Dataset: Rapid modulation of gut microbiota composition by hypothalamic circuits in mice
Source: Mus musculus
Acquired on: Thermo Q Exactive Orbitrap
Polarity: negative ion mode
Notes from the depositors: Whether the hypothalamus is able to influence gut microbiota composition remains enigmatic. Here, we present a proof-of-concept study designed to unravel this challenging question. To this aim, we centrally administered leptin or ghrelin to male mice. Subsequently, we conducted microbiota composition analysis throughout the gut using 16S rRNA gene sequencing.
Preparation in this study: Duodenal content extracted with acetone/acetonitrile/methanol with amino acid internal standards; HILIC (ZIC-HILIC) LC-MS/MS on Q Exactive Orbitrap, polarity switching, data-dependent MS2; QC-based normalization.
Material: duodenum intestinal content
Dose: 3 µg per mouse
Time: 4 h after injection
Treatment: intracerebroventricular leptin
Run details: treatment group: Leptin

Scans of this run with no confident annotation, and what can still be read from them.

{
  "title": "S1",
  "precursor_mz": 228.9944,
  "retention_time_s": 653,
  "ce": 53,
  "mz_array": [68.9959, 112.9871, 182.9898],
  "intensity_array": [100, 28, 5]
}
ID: Ion formula probably C4H3F6O4-.
Peak assignments: 68.9959: CF3-

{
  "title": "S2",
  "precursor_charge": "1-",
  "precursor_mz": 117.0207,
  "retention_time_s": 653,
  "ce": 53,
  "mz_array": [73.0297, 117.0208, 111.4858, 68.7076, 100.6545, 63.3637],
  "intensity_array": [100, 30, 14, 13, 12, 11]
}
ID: Ion formula probably C5HN4-. Another ion of the same compound would help confirm this.

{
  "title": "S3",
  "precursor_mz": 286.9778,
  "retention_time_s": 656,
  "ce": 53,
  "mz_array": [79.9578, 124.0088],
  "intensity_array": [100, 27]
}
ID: Reads as inorganic or metal-containing ion. A better scan would help confirm this.

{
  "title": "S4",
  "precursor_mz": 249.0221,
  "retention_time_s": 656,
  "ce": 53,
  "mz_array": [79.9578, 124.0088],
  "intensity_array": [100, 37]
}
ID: Likely calcium adduct ion: CaC12H7N3O-. A better scan would help confirm this.

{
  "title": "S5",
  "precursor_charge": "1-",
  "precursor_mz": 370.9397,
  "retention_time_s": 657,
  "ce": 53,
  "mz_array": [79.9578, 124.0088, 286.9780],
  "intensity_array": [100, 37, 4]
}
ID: Reads as inorganic or metal-containing ion.

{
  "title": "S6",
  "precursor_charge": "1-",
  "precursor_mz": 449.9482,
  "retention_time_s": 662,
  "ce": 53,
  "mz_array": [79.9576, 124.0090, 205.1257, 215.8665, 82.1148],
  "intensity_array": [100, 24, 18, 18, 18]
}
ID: Reads as inorganic or metal-containing ion. A better scan would help confirm this.

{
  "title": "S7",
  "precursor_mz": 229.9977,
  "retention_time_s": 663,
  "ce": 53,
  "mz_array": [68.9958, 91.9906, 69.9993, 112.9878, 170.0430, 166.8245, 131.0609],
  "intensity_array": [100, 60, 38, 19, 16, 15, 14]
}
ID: Ion formula probably C4H3F6O4-. What was isolated is the M+1 isotope of that ion.

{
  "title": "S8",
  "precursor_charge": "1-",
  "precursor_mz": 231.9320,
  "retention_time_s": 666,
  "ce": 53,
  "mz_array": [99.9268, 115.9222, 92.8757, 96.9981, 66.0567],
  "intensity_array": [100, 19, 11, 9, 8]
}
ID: Reads as inorganic or metal-containing ion.

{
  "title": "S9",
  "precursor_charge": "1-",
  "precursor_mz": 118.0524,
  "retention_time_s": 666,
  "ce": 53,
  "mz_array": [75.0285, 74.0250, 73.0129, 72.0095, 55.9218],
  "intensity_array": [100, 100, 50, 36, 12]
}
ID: Neutral losses: C2H6O to 72.0095. Fragments with one fitting formula: 74.0250 C2H4NO2-, 72.0095 C2H2NO2-. Often a marker: 74.0250 (glycinate); isomers are possible. No formula scored well. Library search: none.

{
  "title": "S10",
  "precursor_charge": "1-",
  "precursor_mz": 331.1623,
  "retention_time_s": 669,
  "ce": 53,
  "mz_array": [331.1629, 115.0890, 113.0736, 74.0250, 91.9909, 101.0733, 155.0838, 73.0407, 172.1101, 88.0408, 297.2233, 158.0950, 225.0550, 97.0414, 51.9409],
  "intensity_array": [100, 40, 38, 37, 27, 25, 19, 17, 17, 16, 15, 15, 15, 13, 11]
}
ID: Ion C13H23N4O6-, likely [M-H]- of C13H24N4O6; structure open.

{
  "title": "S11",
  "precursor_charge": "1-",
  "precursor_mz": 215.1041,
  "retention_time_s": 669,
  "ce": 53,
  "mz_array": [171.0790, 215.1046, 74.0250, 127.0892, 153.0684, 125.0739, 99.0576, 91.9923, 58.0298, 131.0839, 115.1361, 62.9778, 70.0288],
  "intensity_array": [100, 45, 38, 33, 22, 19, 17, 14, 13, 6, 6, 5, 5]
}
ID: Fragments with one fitting formula: 74.0250 C2H4NO2-, 58.0298 C2H4NO-. Often a marker: 74.0250 (glycinate); isomers are possible. No formula scored well. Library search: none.

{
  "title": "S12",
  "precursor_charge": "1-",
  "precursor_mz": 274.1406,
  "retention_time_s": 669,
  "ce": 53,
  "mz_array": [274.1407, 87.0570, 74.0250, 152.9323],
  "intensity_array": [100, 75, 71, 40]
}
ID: Ion formula probably C11H20N3O5-.
Peak assignments: 74.0250: C2H4NO2- | 87.0570: C3H7N2O- | 274.1407: C11H20N3O5- (precursor)

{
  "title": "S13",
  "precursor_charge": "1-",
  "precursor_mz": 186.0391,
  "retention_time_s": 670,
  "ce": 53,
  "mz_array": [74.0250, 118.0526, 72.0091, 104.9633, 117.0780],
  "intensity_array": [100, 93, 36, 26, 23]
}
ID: Fragments with one fitting formula: 74.0250 C2H4NO2-, 72.0091 C2H2NO2-. Often a marker: 74.0250 (glycinate); isomers are possible. No formula scored well. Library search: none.

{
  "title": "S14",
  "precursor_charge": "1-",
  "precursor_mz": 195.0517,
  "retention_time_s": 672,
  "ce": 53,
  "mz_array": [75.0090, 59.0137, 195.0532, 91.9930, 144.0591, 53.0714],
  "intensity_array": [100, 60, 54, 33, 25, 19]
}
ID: Fragments with one fitting formula: 75.0090 C2H3O3-, 59.0137 C2H3O2-. No formula scored well. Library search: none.

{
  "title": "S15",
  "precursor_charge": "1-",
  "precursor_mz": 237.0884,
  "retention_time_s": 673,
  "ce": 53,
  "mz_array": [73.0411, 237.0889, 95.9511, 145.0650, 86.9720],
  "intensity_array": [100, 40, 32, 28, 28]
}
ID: Likely Gly-Tyr, NCC(=O)NC(Cc1ccc(O)cc1)C(=O)O or a close isomer (C11H14N2O4, [M-H]-). Class: Carboxylic acids and derivatives. A better scan would help confirm this.
Ranked candidates for C11H14N2O4 [M-H]-: 0.75 Gly-Tyr, NCC(=O)NC(Cc1ccc(O)cc1)C(=O)O | 0.25 other
Peak assignments: 73.0411: C2H5N2O- | 237.0889: C11H13N2O4- (precursor)

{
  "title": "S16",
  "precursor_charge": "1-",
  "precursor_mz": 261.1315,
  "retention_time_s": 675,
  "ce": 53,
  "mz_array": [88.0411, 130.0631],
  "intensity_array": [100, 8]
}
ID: Ion formula probably C8H17N6O4-. Class: Carboxylic acids and derivatives.
Ranked candidates for C4H9N3O2 [2M-H]-: 0.30 Creatine, CN(CC(=O)O)C(=N)N | 0.70 other
Peak assignments: 88.0411: C3H6NO2- | 130.0631: C4H8N3O2-

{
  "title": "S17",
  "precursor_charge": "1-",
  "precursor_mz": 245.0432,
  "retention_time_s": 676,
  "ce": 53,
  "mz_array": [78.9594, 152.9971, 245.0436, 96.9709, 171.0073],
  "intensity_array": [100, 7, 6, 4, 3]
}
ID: [M-H]- of C6H15O8P; best candidate, uncertain: glycero-3-phospho-(1'-glycerol), O=P(O)(OCC(O)CO)OCC(O)CO.
Ranked candidates for C6H15O8P [M-H]-: 0.57 glycero-3-phospho-(1'-glycerol), O=P(O)(OCC(O)CO)OCC(O)CO | 0.08 bis(1,3-dihydroxypropan-2-yl) hydrogen phosphate, O=P(O)(OC(CO)CO)OC(CO)CO | 0.35 other
Peak assignments: 78.9594: O3P- | 245.0436: C6H14O8P- (precursor)

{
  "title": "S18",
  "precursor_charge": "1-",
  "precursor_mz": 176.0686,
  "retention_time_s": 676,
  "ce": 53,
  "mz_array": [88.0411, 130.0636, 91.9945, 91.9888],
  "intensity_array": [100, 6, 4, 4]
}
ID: Ion formula probably C5H10N3O4-.
Peak assignments: 88.0411: C3H6NO2-

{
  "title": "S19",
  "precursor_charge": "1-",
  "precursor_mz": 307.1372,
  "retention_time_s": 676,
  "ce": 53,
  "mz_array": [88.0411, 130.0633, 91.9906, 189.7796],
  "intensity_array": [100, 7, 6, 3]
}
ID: Ion formula probably C9H19N6O6-. Another ion of the same compound would help confirm this.
Peak assignments: 88.0411: C3H6NO2-

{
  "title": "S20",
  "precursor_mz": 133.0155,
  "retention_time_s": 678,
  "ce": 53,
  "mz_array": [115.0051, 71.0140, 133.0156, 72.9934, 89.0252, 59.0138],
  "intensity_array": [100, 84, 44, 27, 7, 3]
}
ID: Ion formula probably C5HN4O-. A better scan would help confirm this.

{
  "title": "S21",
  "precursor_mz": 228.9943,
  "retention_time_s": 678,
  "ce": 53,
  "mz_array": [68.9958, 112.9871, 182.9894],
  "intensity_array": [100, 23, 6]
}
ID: Ion formula probably C4H3F6O4-.
Peak assignments: 68.9958: CF3- | 182.9894: C3HF6O2-

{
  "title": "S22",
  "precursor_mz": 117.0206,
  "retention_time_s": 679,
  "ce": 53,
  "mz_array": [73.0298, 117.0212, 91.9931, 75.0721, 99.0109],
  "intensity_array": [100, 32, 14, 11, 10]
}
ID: Ion formula probably C5HN4-. Another ion of the same compound would help confirm this.

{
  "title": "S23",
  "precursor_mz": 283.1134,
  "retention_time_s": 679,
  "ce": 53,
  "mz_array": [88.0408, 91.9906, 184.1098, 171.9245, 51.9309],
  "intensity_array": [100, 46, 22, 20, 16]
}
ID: Ion formula probably C8H16N6NaO4-. Another ion of the same compound would help confirm this.
Peak assignments: 88.0408: C3H6NO2-

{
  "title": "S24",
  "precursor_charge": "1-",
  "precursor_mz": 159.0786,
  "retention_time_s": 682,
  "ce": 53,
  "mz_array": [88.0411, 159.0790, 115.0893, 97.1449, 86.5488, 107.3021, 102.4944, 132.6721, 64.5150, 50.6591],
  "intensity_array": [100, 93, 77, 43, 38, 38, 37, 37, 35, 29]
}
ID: Ion formula probably C6H11N2O3-.

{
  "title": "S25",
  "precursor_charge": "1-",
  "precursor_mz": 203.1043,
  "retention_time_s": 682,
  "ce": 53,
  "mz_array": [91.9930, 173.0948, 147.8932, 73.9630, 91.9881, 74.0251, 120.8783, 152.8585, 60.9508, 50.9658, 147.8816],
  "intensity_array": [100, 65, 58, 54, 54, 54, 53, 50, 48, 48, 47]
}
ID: Ion formula probably C8H15N2O4-. A better scan would help confirm this. Much of the strong signal is not assigned to this ion.
